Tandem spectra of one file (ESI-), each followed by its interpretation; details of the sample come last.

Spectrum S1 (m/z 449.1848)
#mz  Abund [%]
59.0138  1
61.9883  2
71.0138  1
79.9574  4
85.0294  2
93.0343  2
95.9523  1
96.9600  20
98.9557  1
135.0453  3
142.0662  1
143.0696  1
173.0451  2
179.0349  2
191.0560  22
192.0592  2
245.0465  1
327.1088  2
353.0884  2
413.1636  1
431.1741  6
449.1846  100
Candidate ion formulas, none certain: C20H33O9S-, score 0.31. Mass differences fit H2O to 431.1741. Low-mass fragments fit 93.0343 C6H5O-, 85.0294 C4H5O2-, 59.0138 C2H3O2-. CE 27.5.

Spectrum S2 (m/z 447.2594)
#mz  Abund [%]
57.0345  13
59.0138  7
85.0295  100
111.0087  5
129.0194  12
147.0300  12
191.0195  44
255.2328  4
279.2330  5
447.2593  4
Low-mass fragments fit 147.0300 C5H7O5-, 129.0194 C5H5O4-, 85.0295 C4H5O2-, 59.0138 C2H3O2-, 57.0345 C3H5O-. CE 27.5.

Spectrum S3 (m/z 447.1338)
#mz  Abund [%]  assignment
59.0137  2  C2H3O2-
61.9883  2
78.9590  35  O3P-
96.9695  2  H2O4P-
149.0008  19  C4H6O4P-
158.9252  2
179.0115  3  C5H8O5P-
205.1595  2  C14H21O-
431.1030  2  C18H25O8P2- (CH4 lost)
447.1337  100  C19H29O8P2- precursor
Tentative composition C19H29O8P2-. CE 27.5.
Structure candidates for C19H30O8P2 [M-H]-, most likely first: CC(C)(C)c1ccc(OP2(=O)OCC3(COP(=O)(O)OC3)CO2)c(C(C)(C)C)c1: 0.47; something else: 0.53

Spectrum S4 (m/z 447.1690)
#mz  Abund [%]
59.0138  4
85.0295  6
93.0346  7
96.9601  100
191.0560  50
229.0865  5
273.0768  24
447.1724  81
Low-mass fragments fit 93.0346 C6H5O-, 85.0295 C4H5O2-. CE 27.5.

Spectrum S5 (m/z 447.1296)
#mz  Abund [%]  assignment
59.0138  7  C2H3O2-
71.0138  5  C3H3O2-
85.0295  12  C4H5O2-
87.0089  5  C3H3O3-
93.0345  14  C6H5O-
96.9601  65
173.0452  5  C7H9O5-
191.0560  100  C7H11O6-
229.0867  10  C14H13O3-
273.0768  53  C15H13O5-
[M-H]- of C22H24O10; best candidate, uncertain: O=C(OC1CC(O)(C(=O)O)CC(O)C1O)c1c(O)cc(O)cc1CCc1ccc(O)cc1. CE 27.5.
Structure candidates for C22H24O10 [M-H]-, most likely first: O=C(OC1CC(O)(C(=O)O)CC(O)C1O)c1c(O)cc(O)cc1CCc1ccc(O)cc1: 0.51; something else: 0.49

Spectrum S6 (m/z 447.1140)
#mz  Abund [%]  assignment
59.0138  4  C2H3O2-
71.0138  6  C3H3O2-
108.0217  49  C6H4O2-•
109.0295  19  C6H5O2-
152.0114  92  C7H4O4-•
153.0194  10  C7H5O4-
191.0561  4  C7H11O6-
447.1144  100  C18H23O13- precursor
Tentatively O=C(O)c1cc(OC2OC(CO)C(O)C(O)C2OC2OCC(O)(CO)C2O)ccc1O or a related isomer (C18H24O13, [M-H]-). Likely class: Organooxygen compounds. CE 27.5.
Structure candidates for C18H24O13 [M-H]-, most likely first: O=C(O)c1cc(OC2OC(CO)C(O)C(O)C2OC2OCC(O)(CO)C2O)ccc1O: 0.64; something else: 0.36

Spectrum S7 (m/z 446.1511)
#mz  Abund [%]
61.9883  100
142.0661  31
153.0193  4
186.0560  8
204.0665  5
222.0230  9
Low-mass fragments fit 142.0661 C10H8N-. CE 27.5.

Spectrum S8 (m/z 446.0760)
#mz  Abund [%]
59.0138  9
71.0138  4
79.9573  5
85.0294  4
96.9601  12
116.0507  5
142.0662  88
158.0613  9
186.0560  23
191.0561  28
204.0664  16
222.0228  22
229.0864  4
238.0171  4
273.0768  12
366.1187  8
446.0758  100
Low-mass fragments fit 142.0662 C10H8N-, 116.0507 C8H6N-, 59.0138 C2H3O2-. CE 27.5.

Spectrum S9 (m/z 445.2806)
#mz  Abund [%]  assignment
59.0138  100  C2H3O2-
96.9600  6
311.2232  13  C18H31O4-
Tentative composition C23H41O8-. CE 27.5.

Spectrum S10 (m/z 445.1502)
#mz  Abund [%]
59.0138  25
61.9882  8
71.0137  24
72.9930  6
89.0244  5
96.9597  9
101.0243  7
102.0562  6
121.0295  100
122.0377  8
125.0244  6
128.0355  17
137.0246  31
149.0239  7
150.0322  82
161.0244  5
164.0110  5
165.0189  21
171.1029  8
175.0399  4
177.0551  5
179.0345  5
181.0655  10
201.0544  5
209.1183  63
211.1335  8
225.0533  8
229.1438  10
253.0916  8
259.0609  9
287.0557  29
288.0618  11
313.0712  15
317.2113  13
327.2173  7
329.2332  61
Low-mass fragments fit 171.1029 C9H15O3-, 128.0355 C5H6NO3-, 125.0244 C6H5O3-, 102.0562 C4H8NO2-, 101.0243 C4H5O3-, 89.0244 C3H5O3-, 72.9930 C2HO3-, 71.0137 C3H3O2-, 59.0138 C2H3O2-. CE 27.5.

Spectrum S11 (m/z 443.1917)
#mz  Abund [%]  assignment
59.0138  31  C2H3O2-
60.9931  6  CHO3-
71.0138  22  C3H3O2-
73.0294  5  C3H5O2-
75.0087  6  C2H3O3-
83.0137  5  C4H3O2-
85.0295  10  C4H5O2-
88.9880  35  C2HO4-
89.0244  16  C3H5O3-
93.0344  6  C6H5O-
101.0244  19  C4H5O3-
107.0139  8
113.0243  9  C5H5O3-
119.0350  7  C4H7O4-
125.0242  5  C6H5O3-
135.0452  9  C8H7O2-
151.0037  22
161.0244  5  C9H5O3-
173.0456  11  C7H9O5-
179.0349  7  C9H7O4-
191.0560  20  C7H11O6-
201.0555  5  C12H9O3-
245.0452  94
246.0486  6
353.0877  10
407.0977  37
443.1918  100  C21H31O10- precursor
Likely formula C21H32O10 ([M-H]-, ion C21H31O10-). CE 27.5.

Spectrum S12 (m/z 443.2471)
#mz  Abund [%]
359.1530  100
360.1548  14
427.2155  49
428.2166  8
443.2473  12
Candidate ion formulas, none certain: C26H36ClN2O2-, score 0.30. CE 27.5.

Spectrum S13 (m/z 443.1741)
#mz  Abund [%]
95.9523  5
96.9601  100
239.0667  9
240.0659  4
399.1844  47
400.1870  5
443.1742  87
Candidate ion formulas, none certain: C21H31O8S-, score 0.16. Mass differences fit CO2 to 399.1844. CE 27.5.

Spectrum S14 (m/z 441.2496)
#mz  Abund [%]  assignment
59.0138  100  C2H3O2-
68.9957  11
71.0138  22  C3H3O2-
73.0295  19  C3H5O2-
83.0139  7  C4H3O2-
89.0244  10  C3H5O3-
101.0244  22  C4H5O3-
112.9856  14
113.0247  7  C5H5O3-
Likely formula C23H38O8 ([M-H]-, ion C23H37O8-). CE 27.5.

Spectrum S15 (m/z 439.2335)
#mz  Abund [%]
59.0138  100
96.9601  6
Candidate ion formulas, none certain: C23H35O8-, score 0.89. If right, neutral C23H36O8, [M-H]-. Low-mass fragments fit 59.0138 C2H3O2-. CE 27.5.

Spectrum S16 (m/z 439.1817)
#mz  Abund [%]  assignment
59.0137  74  C2H3O2-
71.0138  43  C3H3O2-
73.0294  12  C3H5O2-
85.0294  8  C4H5O2-
89.0244  76  C3H5O3-
96.9601  7
99.0088  17  C4H3O3-
101.0244  34  C4H5O3-
113.0244  11  C5H5O3-
119.0349  12  C4H7O4-
131.0351  10  C5H7O4-
135.0450  5  C8H7O2-
149.0455  35  C5H9O5-
161.0451  5  C6H9O5-
173.0454  11  C7H9O5-
179.0346  4  C9H7O4-
179.0558  6  C6H11O6-
191.0560  14  C7H11O6-
233.0666  17  C9H13O7-
247.1183  4  C11H19O6-
379.1604  100
380.1636  8
The ion is C18H31O12-. CE 27.5.

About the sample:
Source given for the study: Coffea arabica
Acquired on: Q Exactive
Title: Reference metabolome of Coffea arabica, several tissues, redundant spectra removed
